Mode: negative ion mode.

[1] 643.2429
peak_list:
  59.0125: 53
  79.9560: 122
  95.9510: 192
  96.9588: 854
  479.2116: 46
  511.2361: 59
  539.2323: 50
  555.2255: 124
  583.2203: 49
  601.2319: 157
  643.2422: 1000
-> Tentative composition C30H43O13S-. CE 27.5.

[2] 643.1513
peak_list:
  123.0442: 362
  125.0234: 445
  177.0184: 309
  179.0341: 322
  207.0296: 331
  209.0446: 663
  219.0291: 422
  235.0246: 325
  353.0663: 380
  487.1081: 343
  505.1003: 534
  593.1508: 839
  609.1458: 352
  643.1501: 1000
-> C27H31O18-; most likely C27H32O18 as [M-H]-. No structure assigned. CE 27.5.

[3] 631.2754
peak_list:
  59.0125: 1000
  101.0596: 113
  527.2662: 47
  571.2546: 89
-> C33H43O12-; most likely C33H44O12 as [M-H]-. No structure assigned. CE 27.5.

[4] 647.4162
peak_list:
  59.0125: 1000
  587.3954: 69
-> Composition C37H59O9-; not identified further. CE 27.5.

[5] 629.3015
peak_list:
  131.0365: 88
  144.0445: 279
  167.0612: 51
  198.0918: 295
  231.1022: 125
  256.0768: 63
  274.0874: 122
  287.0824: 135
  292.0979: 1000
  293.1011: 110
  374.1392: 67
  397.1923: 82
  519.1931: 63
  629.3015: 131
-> Tentative formulas, best first: C32H45N4O7S- 0.24. CE 27.5.

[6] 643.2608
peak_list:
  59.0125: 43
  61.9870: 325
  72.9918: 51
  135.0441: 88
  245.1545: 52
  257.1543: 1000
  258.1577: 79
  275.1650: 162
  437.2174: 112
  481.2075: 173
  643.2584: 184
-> Tentative composition C30H43O15-. Confidence 0.88. CE 27.5.
Peaks: m/z 245.1545 C16H21O2- | m/z 257.1543 C17H21O2- | m/z 275.1650 C17H23O3- | m/z 437.2174 C23H33O8- | m/z 481.2075 C24H33O10- | m/z 643.2584 C30H43O15- precursor

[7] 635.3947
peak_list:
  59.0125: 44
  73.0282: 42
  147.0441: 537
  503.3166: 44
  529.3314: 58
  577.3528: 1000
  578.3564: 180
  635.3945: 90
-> Tentative composition C39H55O7-. Confidence 0.57. CE 27.5.
Peaks: m/z 503.3166 C33H43O4- | m/z 577.3528 C36H49O6- | m/z 635.3945 C39H55O7- precursor

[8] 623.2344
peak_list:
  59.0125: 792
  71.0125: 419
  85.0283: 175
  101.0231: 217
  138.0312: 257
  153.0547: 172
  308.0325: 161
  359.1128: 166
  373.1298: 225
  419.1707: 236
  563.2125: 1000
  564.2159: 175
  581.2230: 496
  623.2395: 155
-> Small ions: 138.0312 C5H4N3O2-. CE 27.5.

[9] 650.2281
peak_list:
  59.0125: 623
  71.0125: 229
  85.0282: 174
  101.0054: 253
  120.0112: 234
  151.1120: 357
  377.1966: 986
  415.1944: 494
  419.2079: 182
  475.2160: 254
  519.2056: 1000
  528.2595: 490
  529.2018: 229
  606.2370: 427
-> No confident match or formula. CE 27.5.

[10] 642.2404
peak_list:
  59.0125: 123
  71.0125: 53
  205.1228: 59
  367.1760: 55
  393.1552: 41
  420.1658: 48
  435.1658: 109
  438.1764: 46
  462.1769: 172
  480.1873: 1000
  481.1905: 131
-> Neutral losses: C6H10O5 to 480.1873, C6H12O6 to 462.1769. CE 27.5.

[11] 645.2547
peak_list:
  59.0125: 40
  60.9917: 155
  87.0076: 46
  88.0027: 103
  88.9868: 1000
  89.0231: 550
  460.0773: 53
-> Tentative composition C33H41O13-. CE 27.5.

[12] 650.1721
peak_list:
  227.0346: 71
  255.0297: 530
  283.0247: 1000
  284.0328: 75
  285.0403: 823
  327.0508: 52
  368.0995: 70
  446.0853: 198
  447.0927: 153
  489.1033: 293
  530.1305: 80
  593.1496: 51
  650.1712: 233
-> C29H32NO16-; most likely C29H33NO16 as [M-H]-. No structure assigned. Confidence 0.81. CE 27.5.
Peaks: m/z 227.0346 C13H7O4- | m/z 285.0403 C15H9O6- | m/z 327.0508 C17H11O7- | m/z 368.0995 C16H18NO9- | m/z 446.0853 C21H18O11-• | m/z 447.0927 C21H19O11- | m/z 489.1033 C23H21O12- | m/z 530.1305 C25H24NO12- | m/z 650.1712 C29H32NO16- precursor

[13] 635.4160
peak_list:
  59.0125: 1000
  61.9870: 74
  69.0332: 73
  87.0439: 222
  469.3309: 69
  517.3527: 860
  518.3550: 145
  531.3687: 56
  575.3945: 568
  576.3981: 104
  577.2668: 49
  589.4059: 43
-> Tentative composition C36H59O9-. CE 27.5.

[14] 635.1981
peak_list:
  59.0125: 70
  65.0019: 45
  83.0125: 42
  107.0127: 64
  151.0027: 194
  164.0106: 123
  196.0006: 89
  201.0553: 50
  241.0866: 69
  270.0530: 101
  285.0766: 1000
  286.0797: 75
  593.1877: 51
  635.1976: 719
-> C30H35O15-; most likely C30H36O15 as [M-H]-. No structure assigned. Confidence 0.86. CE 27.5.
Peaks: m/z 201.0553 C12H9O3- | m/z 241.0866 C15H13O3- | m/z 270.0530 C15H10O5-• | m/z 285.0766 C16H13O5- | m/z 593.1877 C28H33O14- | m/z 635.1976 C30H35O15- precursor

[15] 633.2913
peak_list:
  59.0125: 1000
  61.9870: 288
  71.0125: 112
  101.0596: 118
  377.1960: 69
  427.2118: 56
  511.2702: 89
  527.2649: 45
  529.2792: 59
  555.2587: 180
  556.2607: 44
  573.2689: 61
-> Composition C33H45O12-; not identified further. CE 27.5.

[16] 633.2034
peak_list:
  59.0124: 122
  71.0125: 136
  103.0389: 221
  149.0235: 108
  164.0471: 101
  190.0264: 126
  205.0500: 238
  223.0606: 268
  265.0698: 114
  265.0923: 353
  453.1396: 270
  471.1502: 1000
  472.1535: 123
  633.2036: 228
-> Neutral losses: C6H10O5 to 471.1502, C6H12O6 to 453.1396. CE 27.5.

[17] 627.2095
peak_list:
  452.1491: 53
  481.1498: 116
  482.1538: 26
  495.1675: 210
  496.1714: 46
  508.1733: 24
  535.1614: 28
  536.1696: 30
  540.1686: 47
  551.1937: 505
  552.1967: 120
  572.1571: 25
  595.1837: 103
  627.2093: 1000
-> Neutral losses: CH4O to 595.1837, C5H8O4 to 495.1675. CE 27.5.

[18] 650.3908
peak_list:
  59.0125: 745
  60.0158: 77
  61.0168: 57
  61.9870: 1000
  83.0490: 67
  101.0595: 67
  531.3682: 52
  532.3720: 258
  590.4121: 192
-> Tentative composition C35H56NO10-. CE 27.5.

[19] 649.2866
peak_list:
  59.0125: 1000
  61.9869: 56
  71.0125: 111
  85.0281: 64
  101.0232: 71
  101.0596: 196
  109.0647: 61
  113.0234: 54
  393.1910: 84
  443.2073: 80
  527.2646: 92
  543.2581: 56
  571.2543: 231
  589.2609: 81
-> C33H45O13-; most likely C33H46O13 as [M-H]-. No structure assigned. CE 27.5.

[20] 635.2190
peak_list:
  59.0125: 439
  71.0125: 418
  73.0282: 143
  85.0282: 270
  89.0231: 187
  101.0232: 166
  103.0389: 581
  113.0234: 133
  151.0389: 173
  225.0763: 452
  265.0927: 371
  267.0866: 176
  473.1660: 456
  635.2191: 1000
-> Neutral losses: C6H10O5 to 473.1660. CE 27.5.

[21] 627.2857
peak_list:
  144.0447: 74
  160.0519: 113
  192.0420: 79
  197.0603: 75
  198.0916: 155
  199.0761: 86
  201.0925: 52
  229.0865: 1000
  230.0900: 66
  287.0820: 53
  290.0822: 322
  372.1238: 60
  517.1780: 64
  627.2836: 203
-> Tentative formulas, best first: C32H43N4O7S- 0.18. CE 27.5.

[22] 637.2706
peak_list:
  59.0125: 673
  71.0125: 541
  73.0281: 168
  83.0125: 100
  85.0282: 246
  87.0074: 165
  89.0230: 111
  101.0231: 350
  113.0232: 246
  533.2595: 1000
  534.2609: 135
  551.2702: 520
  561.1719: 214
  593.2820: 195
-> Neutral losses: CO2 to 593.2820, C3H2O3 to 551.2702. CE 27.5.

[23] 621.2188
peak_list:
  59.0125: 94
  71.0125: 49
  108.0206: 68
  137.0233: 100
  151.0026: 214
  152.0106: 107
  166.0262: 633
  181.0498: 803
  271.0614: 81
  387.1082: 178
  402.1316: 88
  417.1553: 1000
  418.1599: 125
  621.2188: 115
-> Small ions: 166.0262 C6H4N3O3-, 108.0206 C4H2N3O-. CE 27.5.

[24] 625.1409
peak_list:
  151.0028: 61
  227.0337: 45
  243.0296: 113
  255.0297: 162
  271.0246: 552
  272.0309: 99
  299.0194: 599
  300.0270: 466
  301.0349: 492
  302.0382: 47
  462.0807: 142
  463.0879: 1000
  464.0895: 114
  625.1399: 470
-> Tentatively q-Gal-glu, O=c1c(OC2OC(CO)C(O)C(O)C2O)c(-c2ccc(O)c(O)c2)oc2cc(OC3OC(CO)C(O)C(O)C3O)cc(O)c12 or a related isomer (C27H30O17, [M-H]-). Confidence 0.64. CE 27.5.
Peaks: m/z 243.0296 C13H7O5- | m/z 300.0270 C15H8O7-• | m/z 301.0349 C15H9O7- | m/z 462.0807 C21H18O12-• | m/z 463.0879 C21H19O12- | m/z 625.1399 C27H29O17- precursor
Structure candidates for C27H30O17 [M-H]-, most likely first: q-Gal-glu, O=c1c(OC2OC(CO)C(O)C(O)C2O)c(-c2ccc(O)c(O)c2)oc2cc(OC3OC(CO)C(O)C(O)C3O)cc(O)c12, p=0.64 | COC1OC(Oc2cc(O)c3c(=O)c(OC4OC(CO)C(O)C(O)C4O)c(-c4ccc(O)c(O)c4)oc3c2)C(O)C(O)C1O, p=0.04 | something else, p=0.32

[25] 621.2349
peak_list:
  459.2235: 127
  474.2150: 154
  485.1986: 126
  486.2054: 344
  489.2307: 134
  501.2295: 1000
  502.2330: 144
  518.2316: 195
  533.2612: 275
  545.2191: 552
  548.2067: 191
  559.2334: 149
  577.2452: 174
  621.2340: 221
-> C35H33N4O7-; most likely C35H34N4O7 as [M-H]-. No structure assigned. CE 27.5.

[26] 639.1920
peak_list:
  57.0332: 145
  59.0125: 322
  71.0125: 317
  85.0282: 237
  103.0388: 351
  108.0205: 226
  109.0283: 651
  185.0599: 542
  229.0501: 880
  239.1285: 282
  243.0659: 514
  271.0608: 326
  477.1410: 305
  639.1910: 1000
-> Tentative composition C29H35O16-. CE 27.5.

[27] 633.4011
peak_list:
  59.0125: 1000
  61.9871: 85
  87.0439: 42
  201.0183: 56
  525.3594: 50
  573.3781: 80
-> Composition C36H57O9-; not identified further. CE 27.5.

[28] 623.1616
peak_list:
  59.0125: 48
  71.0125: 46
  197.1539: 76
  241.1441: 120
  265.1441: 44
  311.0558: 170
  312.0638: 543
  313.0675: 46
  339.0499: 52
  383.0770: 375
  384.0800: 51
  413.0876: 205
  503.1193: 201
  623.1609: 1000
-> Tentatively COc1cc(-c2cc(=O)c3c(O)c(C4OC(CO)C(O)C(O)C4O)c(O)c(C4OC(CO)C(O)C(O)C4O)c3o2)ccc1O or a related isomer (C28H32O16, [M-H]-). Confidence 0.51. CE 27.5.
Peaks: m/z 241.1441 C13H21O4- | m/z 265.1441 C15H21O4- | m/z 311.0558 C17H11O6- | m/z 312.0638 C17H12O6-• | m/z 383.0770 C20H15O8- | m/z 413.0876 C21H17O9- | m/z 503.1193 C24H23O12- | m/z 623.1609 C28H31O16- precursor
Structure candidates for C28H32O16 [M-H]-, most likely first: 3,8-Di-C-glucopyranosyldiosmetin, COc1ccc(-c2oc3c(C4OC(CO)C(O)C(O)C4O)c(O)cc(O)c3c(=O)c2C2OC(CO)C(O)C(O)C2O)cc1O, p=0.09 | COc1cc(-c2cc(=O)c3c(O)c(C4OC(CO)C(O)C(O)C4O)c(O)c(C4OC(CO)C(O)C(O)C4O)c3o2)ccc1O, p=0.04 | COc1ccc(-c2cc(=O)c3c(O)c(C4OC(CO)C(O)C(O)C4O)c(O)c(C4OC(CO)C(O)C(O)C4O)c3o2)cc1O, p=0.03 | something else, p=0.84

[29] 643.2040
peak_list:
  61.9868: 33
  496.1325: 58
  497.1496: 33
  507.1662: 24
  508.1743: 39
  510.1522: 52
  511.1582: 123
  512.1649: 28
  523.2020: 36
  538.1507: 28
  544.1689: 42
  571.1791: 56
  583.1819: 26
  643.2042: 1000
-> Tentative composition C33H31N4O10-. CE 27.5.

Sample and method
Source given for the study: Citrus trifoliata
Mass spectrometer: Q Exactive
Study: Reference metabolome of Citrus trifoliata, several tissues, redundant spectra removed
